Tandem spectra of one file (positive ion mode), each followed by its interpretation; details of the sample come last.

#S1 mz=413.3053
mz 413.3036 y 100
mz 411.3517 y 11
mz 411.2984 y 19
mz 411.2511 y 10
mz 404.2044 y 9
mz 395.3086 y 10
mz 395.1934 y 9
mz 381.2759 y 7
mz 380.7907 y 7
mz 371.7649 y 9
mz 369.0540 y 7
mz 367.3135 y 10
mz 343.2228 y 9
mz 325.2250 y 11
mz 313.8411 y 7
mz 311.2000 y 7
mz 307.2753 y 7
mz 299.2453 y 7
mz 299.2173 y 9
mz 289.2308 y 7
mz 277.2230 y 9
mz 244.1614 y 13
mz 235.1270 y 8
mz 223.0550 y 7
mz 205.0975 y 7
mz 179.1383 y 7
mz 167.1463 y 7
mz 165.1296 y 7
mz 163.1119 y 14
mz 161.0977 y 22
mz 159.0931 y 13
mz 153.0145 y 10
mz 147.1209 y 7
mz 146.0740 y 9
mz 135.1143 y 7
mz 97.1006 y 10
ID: The ion is C27H41O3+. A better scan would help confirm this. Retention time: 542 s.

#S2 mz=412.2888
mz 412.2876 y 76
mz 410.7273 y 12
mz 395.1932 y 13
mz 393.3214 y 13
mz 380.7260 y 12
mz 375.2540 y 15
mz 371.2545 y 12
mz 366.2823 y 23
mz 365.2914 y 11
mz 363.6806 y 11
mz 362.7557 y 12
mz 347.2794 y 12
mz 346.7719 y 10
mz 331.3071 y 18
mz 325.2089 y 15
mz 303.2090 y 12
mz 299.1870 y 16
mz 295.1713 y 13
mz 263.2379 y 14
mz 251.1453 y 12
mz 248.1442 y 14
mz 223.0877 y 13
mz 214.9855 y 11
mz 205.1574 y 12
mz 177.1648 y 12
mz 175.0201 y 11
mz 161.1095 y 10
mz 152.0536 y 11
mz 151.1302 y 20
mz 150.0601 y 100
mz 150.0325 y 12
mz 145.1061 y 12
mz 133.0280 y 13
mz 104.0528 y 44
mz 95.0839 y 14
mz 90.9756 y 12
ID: Tentatively the lipid FA 18:2 amide of methionine (C23H41NO3S, [M+H]+). Estimated probability 0.53. Retention time: 566 s.
Peak formulas, by exact mass: m/z 104.0528 C4H10NS+; m/z 133.0280 C8H5O2+; m/z 145.1061 C8H17S+; m/z 150.0601 C5H12NO2S+; m/z 152.0536 C8H10NS+; m/z 177.1648 C13H21+; m/z 205.1574 C14H21O+; m/z 251.1453 C15H23OS+; m/z 263.2379 C18H31O+; m/z 295.1713 C17H27O2S+; m/z 299.1870 C20H27S+; m/z 366.2823 C22H40NOS+ (CH2O2 lost); m/z 412.2876 C23H42NO3S+ (precursor)

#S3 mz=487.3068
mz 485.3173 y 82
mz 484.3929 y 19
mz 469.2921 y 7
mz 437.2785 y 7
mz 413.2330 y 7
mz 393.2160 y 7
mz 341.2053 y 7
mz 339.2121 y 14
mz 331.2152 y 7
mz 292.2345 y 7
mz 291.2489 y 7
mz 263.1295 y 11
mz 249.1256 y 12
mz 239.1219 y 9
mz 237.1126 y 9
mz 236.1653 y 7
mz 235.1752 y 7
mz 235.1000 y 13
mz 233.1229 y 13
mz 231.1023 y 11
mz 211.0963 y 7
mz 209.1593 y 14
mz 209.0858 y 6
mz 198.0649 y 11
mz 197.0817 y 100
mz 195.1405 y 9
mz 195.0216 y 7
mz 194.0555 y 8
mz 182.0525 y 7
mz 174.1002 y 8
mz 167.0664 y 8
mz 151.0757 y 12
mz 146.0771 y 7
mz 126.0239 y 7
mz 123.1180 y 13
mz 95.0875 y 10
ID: Best ion formula, uncertain: C29H43O6+. Estimated probability 0.81. Retention time: 583 s.
Peak formulas, by exact mass: m/z 95.0875 C7H11+; m/z 123.1180 C9H15+; m/z 151.0757 C9H11O2+; m/z 195.1405 C12H19O2+; m/z 197.0817 C10H13O4+; m/z 211.0963 C11H15O4+; m/z 231.1023 C14H15O3+; m/z 235.1000 C13H15O4+; m/z 237.1126 C13H17O4+; m/z 263.1295 C15H19O4+; m/z 331.2152 C17H31O6+; m/z 339.2121 C26H27+; m/z 413.2330 C25H33O5+ (C4H10O lost); m/z 469.2921 C29H41O5+ (H2O lost)

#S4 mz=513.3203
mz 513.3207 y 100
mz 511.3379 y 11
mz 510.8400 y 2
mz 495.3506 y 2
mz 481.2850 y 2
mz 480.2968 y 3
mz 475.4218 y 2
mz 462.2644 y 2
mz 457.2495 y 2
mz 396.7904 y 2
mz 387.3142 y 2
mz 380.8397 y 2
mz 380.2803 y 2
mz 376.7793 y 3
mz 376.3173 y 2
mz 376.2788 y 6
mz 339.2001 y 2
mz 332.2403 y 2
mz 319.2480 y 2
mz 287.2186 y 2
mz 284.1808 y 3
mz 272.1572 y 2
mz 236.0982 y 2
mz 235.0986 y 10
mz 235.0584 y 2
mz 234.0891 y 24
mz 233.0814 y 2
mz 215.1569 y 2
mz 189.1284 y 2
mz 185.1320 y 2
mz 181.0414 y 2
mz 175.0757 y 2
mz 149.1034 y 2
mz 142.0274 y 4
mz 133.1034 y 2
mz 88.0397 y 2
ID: Best ion formula, uncertain: C29H46NaO6+. A better scan would help confirm this. Estimated probability 0.70. Retention time: 601 s.
Peak formulas, by exact mass: m/z 133.1034 C10H13+; m/z 189.1284 C13H17O+; m/z 235.0584 C10H12NaO5+; m/z 235.0986 C13H15O4+; m/z 319.2480 C17H35O5+; m/z 387.3142 C22H43O5+; m/z 513.3207 C29H46NaO6+ (precursor)

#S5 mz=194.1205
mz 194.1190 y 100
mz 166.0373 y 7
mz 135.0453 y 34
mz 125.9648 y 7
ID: The ion is C11H16NO2+. A better scan would help confirm this. Estimated probability 0.93. Retention time: 606 s.
Peak formulas, by exact mass: m/z 135.0453 C8H7O2+ (C3H9N lost); m/z 194.1190 C11H16NO2+ (precursor)

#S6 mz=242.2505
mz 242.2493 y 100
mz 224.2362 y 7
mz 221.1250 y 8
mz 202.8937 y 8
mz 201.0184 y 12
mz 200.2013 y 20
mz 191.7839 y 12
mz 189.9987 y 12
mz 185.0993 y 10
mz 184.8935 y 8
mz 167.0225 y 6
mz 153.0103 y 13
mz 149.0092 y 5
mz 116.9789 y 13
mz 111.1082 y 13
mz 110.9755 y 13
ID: Best ion formula, uncertain: C15H32NO+. A better scan would help confirm this. Retention time: 612 s.

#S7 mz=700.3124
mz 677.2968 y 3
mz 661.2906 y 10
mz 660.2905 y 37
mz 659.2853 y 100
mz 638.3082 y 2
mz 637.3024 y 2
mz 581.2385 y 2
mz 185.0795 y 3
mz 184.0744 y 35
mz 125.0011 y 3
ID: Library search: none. Ranked ion formulas (unconfirmed): C38H47NNaO10+ (84% of fragment height). Retention time: 616 s.

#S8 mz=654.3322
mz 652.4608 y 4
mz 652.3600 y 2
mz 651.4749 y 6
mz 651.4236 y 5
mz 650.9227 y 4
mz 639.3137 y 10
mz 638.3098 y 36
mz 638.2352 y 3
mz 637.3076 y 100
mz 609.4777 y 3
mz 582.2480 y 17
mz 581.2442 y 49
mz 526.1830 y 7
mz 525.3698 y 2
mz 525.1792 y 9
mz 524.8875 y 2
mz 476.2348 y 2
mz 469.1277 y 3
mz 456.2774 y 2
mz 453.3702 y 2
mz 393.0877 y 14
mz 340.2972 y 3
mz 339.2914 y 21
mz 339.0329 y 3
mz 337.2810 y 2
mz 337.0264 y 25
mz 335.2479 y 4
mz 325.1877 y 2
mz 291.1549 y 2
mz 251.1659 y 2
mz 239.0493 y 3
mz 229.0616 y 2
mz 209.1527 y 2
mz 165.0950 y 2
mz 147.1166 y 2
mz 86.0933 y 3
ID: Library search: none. Ranked ion formulas (unconfirmed): C36H48NO10+ (80% of fragment height); C42H44N3O4+ (82% of fragment height). Precursor loses NH3 to 637.3076. Retention time: 618 s.

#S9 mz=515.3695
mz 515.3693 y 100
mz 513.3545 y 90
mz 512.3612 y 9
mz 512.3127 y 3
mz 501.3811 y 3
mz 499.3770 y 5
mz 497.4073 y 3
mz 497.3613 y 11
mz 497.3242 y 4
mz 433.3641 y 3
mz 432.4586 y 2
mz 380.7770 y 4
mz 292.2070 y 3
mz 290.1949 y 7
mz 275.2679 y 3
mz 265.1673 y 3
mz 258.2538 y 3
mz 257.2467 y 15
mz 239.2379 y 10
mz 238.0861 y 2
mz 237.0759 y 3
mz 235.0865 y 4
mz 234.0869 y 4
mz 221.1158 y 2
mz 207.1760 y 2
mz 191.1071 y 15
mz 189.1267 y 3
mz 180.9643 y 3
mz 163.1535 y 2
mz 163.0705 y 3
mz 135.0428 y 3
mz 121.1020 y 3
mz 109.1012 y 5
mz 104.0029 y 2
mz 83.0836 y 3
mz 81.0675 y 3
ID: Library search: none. Ranked ion formulas (unconfirmed): C27H51N2O7+ (80% of fragment height). Precursor loses H2O to 497.3613. Retention time: 621 s.

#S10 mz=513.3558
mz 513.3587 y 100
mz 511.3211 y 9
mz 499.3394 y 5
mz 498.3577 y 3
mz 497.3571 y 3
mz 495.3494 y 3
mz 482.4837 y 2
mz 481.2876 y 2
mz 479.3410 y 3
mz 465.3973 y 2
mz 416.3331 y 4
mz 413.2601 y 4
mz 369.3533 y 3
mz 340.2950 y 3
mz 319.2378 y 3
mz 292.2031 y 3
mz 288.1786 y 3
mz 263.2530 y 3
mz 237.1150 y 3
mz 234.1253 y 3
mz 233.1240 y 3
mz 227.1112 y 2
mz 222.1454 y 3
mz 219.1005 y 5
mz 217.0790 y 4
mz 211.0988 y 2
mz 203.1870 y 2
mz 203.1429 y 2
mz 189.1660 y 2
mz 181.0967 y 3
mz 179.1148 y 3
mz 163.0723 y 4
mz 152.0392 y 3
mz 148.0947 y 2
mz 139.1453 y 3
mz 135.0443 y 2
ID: Best ion formula, uncertain: C30H50NaO5+. A better scan would help confirm this. Retention time: 637 s.

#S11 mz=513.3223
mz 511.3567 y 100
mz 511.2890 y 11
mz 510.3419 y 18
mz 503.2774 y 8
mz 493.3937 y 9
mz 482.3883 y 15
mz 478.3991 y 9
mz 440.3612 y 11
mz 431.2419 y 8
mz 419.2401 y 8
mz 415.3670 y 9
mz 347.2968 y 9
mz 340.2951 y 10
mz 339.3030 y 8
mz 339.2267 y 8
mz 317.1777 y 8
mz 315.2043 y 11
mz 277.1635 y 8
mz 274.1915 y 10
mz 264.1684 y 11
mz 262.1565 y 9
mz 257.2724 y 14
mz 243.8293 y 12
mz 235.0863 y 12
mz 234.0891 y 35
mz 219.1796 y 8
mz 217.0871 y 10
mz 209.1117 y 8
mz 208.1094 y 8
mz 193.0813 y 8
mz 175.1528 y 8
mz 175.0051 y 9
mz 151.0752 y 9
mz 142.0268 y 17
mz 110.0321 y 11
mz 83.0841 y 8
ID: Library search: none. Formula: undetermined. Low-mass fragments fit 83.0841 C6H11+. Retention time: 651 s.

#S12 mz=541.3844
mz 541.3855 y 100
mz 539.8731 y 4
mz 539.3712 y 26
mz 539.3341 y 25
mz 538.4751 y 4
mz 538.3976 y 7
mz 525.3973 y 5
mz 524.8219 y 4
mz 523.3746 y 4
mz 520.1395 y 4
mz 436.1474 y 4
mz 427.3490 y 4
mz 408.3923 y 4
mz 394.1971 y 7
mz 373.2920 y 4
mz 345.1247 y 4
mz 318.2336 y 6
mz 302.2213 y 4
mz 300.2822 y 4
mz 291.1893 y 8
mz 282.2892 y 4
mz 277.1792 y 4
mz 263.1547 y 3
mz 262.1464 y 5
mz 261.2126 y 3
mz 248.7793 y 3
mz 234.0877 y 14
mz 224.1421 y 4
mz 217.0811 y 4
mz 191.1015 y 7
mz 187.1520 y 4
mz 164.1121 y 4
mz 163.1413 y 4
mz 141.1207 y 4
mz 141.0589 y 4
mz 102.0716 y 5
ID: Best ion formula, uncertain: C32H54NaO5+. Another ion of the same compound would help confirm this. Retention time: 672 s.

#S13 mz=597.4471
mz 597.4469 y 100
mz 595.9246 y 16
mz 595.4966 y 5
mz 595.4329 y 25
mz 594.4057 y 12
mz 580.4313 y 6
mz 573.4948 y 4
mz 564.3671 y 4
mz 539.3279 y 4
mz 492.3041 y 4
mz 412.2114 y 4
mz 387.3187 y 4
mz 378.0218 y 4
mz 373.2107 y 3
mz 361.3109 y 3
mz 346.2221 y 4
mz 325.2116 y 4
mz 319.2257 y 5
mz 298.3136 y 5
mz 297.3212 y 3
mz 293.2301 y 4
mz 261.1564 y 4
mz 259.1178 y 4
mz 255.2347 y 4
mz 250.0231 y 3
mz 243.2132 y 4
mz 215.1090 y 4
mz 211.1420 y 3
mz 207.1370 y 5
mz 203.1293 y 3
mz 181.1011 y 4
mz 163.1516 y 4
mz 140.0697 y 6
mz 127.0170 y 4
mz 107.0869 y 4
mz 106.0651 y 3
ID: Best ion formula, uncertain: C36H62NaO5+. Another ion of the same compound would help confirm this. Retention time: 680 s.

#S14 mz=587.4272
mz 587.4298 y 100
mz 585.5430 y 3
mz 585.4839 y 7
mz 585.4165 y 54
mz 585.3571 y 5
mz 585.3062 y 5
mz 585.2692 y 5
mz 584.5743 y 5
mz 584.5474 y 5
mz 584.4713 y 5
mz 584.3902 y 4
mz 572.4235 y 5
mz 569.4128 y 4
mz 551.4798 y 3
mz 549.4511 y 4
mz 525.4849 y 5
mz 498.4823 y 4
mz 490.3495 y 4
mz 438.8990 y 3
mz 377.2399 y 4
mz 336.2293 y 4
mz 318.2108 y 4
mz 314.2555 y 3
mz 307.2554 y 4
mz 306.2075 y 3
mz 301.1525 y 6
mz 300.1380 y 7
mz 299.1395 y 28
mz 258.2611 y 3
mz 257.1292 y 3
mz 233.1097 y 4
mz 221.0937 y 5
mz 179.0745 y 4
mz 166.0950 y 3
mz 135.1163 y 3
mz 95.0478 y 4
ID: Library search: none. Ranked ion formulas (unconfirmed): C31H59N2O8+ (58% of fragment height). Retention time: 681 s.

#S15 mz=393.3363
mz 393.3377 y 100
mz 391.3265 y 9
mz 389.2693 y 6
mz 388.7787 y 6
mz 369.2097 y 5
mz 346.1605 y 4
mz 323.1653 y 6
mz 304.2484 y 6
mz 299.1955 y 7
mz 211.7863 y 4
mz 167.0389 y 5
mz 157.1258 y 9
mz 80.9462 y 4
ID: Best ion formula, uncertain: C25H45O3+. Another ion of the same compound would help confirm this. Retention time: 682 s.

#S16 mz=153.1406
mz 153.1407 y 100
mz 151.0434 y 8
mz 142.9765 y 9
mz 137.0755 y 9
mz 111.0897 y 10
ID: Best ion formula, uncertain: C9H17N2+. A better scan would help confirm this. Retention time: 695 s.

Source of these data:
Organism or sample type: Mus musculus
MS platform: maXis
Preparation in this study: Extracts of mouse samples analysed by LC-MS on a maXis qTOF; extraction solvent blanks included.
Model: MUP-uPA
Genotype: Rag1 knockout
Title: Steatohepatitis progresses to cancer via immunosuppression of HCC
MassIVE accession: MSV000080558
